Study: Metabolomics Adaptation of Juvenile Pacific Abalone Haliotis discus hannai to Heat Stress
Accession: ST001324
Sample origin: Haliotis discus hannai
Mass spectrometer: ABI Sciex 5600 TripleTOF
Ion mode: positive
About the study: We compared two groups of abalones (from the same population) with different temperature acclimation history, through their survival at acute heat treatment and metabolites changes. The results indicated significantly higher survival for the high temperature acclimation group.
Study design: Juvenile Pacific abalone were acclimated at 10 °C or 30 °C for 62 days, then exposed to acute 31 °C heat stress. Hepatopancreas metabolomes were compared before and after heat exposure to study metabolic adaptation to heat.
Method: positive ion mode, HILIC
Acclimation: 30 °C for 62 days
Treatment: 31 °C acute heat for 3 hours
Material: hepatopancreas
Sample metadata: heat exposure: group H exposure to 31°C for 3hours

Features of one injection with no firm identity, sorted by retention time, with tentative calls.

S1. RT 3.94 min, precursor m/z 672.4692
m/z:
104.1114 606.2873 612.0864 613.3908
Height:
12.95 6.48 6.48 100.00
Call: Tentative formulas, best first: C36H66NO10+ (score 0.11, explains 44%).

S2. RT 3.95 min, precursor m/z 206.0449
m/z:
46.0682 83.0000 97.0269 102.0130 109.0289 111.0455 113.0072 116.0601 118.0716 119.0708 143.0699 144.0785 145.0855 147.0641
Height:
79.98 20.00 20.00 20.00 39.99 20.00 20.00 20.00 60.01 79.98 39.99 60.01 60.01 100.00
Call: Unassigned.

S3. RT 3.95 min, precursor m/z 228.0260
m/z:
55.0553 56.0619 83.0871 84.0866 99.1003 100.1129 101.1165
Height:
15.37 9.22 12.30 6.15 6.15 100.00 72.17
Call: No confident match or formula. The spectrum may be mixed.

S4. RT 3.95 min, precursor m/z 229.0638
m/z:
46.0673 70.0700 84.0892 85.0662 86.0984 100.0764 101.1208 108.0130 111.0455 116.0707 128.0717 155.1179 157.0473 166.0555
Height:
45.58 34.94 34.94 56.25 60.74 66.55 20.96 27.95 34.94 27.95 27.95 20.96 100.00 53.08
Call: By mass alone: 116.0707 C5H10NO2+.

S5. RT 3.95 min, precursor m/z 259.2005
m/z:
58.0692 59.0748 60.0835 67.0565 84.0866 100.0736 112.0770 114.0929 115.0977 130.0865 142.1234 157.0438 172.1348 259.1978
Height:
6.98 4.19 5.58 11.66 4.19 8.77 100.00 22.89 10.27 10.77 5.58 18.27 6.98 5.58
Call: Tentative formulas, best first: C13H27N2O3+ (score 0.37, explains 43%).

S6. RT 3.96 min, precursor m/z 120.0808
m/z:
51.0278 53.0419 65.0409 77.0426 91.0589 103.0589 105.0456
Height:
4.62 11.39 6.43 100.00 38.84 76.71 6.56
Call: Tentative composition C8H10N+. Possibly formed in the source. Some main peaks are unassigned, so the spectrum may be mixed.

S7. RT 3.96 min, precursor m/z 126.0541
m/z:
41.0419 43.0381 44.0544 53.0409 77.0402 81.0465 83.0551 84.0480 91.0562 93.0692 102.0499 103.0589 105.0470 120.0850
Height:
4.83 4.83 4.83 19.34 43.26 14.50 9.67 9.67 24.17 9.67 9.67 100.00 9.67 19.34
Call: The ion is C6H8NO2+. A better scan would help confirm this. Some main peaks are unassigned, so the spectrum may be mixed.

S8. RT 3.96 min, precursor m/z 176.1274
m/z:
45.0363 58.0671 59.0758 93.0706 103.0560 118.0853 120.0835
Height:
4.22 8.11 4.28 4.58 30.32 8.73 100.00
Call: The ion is C8H18NO3+. Another ion of the same compound would help confirm this. Some main peaks are unassigned, so the spectrum may be mixed.
